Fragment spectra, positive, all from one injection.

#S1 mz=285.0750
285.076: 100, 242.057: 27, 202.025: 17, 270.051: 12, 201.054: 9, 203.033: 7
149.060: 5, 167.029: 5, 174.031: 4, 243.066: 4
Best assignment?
Likely Genkwanin, COc1cc(O)c2c(=O)cc(-c3ccc(O)cc3)oc2c1 or a close isomer (C16H12O5, [M+H]+). Retention 5.8 min.
Peaks:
  m/z 285.076 C16H13O5+ (precursor)
  m/z 270.051 C15H10O5+•
  m/z 243.066 C14H11O4+
  m/z 242.057 C14H10O4+•
  m/z 203.033 C11H7O4+
  m/z 202.025 C11H6O4+•
  m/z 201.054 C12H9O3+
  m/z 174.031 C10H6O3+•
  m/z 149.060 C9H9O2+
Chance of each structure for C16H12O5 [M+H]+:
  Genkwanin, COc1cc(O)c2c(=O)cc(-c3ccc(O)cc3)oc2c1 0.48
  none of these 0.52

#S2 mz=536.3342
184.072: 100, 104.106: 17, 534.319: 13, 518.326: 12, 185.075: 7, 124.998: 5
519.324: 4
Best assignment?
Ion C26H51NO8P+, likely [M+H]+ of C26H50NO8P; structure open. Class: Glycerophospholipids. Retention 5.9 min.
Peaks:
  m/z 184.072 C5H15NO4P+
  m/z 124.998 C2H6O4P+
  m/z 104.106 C5H14NO+

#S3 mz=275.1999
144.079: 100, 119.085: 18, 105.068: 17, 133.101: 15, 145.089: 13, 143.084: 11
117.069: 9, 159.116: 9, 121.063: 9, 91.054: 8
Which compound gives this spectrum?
Tentative composition C18H27O2+. Another ion of the same compound would help confirm this. Some main peaks are unassigned, so the spectrum may be mixed. Retention 6.1 min.

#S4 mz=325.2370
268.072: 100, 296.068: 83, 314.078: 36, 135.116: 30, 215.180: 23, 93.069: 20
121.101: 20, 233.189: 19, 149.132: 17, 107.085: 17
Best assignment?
The ion is C19H33O4+. A better scan would help confirm this. Retention 6.3 min.
Peaks:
  m/z 233.189 C16H25O+
  m/z 215.180 C16H23+
  m/z 149.132 C11H17+
  m/z 135.116 C10H15+
  m/z 121.101 C9H13+
  m/z 107.085 C8H11+
  m/z 93.069 C7H9+

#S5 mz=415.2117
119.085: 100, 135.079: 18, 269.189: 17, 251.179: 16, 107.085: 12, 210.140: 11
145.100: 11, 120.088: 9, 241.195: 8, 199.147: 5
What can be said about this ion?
Ion C24H31O6+, likely [M+H]+ of C24H30O6; structure open. Retention 6.3 min.
Peaks:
  m/z 269.189 C19H25O+
  m/z 251.179 C19H23+
  m/z 241.195 C18H25+
  m/z 210.140 C16H18+•
  m/z 199.147 C15H19+
  m/z 145.100 C11H13+
  m/z 135.079 C9H11O+
  m/z 119.085 C9H11+
  m/z 107.085 C8H11+

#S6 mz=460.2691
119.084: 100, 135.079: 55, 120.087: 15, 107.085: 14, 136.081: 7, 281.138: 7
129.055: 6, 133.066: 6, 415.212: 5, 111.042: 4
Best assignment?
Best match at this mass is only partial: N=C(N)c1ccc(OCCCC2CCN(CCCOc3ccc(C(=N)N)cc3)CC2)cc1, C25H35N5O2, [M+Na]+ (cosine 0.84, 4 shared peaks). Small ions: 119.084 C9H11+, 107.085 C8H11+. Retention 6.3 min.

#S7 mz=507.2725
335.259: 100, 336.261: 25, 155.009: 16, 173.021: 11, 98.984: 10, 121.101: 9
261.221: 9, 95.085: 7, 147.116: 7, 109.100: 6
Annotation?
Likely the lipid LPG 18:3 (C24H43O9P, [M+H]+). Retention 6.6 min.
Peaks:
  m/z 335.259 C21H35O3+
  m/z 261.221 C18H29O+
  m/z 173.021 C3H10O6P+
  m/z 155.009 C3H8O5P+
  m/z 147.116 C11H15+
  m/z 121.101 C9H13+
  m/z 109.100 C8H13+
  m/z 98.984 H4O4P+
  m/z 95.085 C7H11+

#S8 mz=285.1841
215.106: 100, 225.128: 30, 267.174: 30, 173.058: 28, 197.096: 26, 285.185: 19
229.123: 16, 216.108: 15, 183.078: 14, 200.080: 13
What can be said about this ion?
Tentative composition C19H25O2+. Possibly formed in the source. Retention 6.7 min.
Peaks:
  m/z 285.185 C19H25O2+ (precursor)
  m/z 267.174 C19H23O+
  m/z 215.106 C14H15O2+
  m/z 197.096 C14H13O+
  m/z 183.078 C13H11O+
  m/z 173.058 C11H9O2+

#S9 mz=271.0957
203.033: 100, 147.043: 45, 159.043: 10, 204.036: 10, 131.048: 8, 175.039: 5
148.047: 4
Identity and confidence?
[M+H]+ of C16H14O4; best candidate, uncertain: Imperatorin, CC(C)=CCOc1c2occc2cc2ccc(=O)oc12. Class: Coumarins and derivatives. Retention 6.7 min.
Peaks:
  m/z 203.033 C11H7O4+
  m/z 175.039 C10H7O3+
  m/z 159.043 C10H7O2+
  m/z 147.043 C9H7O2+
  m/z 131.048 C9H7O+
Chance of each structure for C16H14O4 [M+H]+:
  Imperatorin, CC(C)=CCOc1c2occc2cc2ccc(=O)oc12 0.61
  isoimperatorin, CC(C)=CCOc1c2ccoc2cc2oc(=O)ccc12 0.09
  9-(2-methylbut-3-en-2-yloxy)furo[3,2-g]chromen-7-one, C=CC(C)(C)Oc1c2occc2cc2ccc(=O)oc12 0.09
  none of these 0.21

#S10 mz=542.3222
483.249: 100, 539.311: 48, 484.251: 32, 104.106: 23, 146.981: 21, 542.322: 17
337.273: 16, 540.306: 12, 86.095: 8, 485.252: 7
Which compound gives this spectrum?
Ion C26H50NNaO7P+, likely [M+Na]+ of C26H50NO7P; structure open. Class: Glycerophospholipids. Retention 6.8 min.
Peaks:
  m/z 542.322 C26H50NNaO7P+ (precursor)
  m/z 483.249 C23H41NaO7P+
  m/z 337.273 C21H37O3+
  m/z 146.981 C2H5NaO4P+
  m/z 104.106 C5H14NO+
  m/z 86.095 C5H12N+

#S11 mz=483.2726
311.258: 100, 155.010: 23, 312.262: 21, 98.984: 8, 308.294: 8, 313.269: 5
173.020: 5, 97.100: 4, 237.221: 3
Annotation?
A weak lead: LPG 16:1, C22H43O9P, [M+H]+. Retention 6.9 min.
Peaks:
  m/z 311.258 C19H35O3+
  m/z 173.020 C3H10O6P+
  m/z 155.010 C3H8O5P+
  m/z 98.984 H4O4P+
  m/z 97.100 C7H13+

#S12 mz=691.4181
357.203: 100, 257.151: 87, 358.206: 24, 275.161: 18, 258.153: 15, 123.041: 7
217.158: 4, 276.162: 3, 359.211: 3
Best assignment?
Tentative composition C40H60NaO8+. Class: Prenol lipids. Retention 7.1 min.
Peaks:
  m/z 217.158 C15H21O+
  m/z 123.041 C5H8NaO2+

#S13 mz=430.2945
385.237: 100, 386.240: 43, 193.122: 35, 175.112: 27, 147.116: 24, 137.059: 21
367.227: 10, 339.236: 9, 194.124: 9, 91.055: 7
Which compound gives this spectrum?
Ranked ion formulas (unconfirmed): C26H40NO4+ (score 0.73, explains 92%). If C26H40NO4+: assigned ions: 385.237 C24H33O4+, 367.227 C24H31O3+, 193.122 C12H17O2+, 175.112 C12H15O+, 147.116 C11H15+, 137.059 C8H9O2+, 91.055 C7H7+. Losses from the precursor: C2H7N to 385.237. Retention 7.4 min.

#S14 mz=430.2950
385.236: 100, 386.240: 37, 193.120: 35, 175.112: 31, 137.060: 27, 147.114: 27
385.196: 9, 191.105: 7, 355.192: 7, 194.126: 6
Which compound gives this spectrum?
Losses from the precursor: C2H7N to 385.236. Retention 7.4 min.

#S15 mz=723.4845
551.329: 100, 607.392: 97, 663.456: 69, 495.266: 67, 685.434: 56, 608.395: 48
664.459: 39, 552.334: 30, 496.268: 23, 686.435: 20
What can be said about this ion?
Tentative composition C39H71NaO8P+. The selected precursor is its M+2 isotope peak. Retention 11.7 min.

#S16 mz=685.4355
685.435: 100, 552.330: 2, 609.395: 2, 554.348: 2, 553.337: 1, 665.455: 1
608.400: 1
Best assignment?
[M+Na]+ of C42H63O4P, probably Tris(2,4-di-tert-butylphenyl)phosphate, CC(C)(C)c1ccc(OP(=O)(Oc2ccc(C(C)(C)C)cc2C(C)(C)C)Oc2ccc(C(C)(C)C)cc2C(C)(C)C)c(C(C)(C)C)c1. Class: Organic phosphoric acids and derivatives. Another ion of the same compound would help confirm this. Retention 11.7 min.

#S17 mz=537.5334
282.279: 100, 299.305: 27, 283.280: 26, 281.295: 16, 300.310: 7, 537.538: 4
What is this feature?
Tentatively N-[2-(hexadecanoylamino)ethyl]hexadecanamide, CCCCCCCCCCCCCCCC(=O)NCCNC(=O)CCCCCCCCCCCCCCC or a related isomer (C34H68N2O2, [M+H]+). Class: Fatty Acyls. Retention 11.9 min.
Peaks:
  m/z 537.538 C34H69N2O2+ (precursor)
  m/z 299.305 C18H39N2O+
  m/z 282.279 C18H36NO+
  m/z 281.295 C18H37N2+
Chance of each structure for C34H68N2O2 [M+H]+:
  N-[2-(hexadecanoylamino)ethyl]hexadecanamide, CCCCCCCCCCCCCCCC(=O)NCCNC(=O)CCCCCCCCCCCCCCC 0.68
  none of these 0.32

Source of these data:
Source given for the study: food metagenome
Acquired on: maXis
Study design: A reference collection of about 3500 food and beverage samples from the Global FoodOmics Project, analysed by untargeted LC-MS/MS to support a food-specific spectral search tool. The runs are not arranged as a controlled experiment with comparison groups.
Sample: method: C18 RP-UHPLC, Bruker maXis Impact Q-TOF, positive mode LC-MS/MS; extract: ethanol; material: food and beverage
Dataset: Global Foodomics dataset 3500
MassIVE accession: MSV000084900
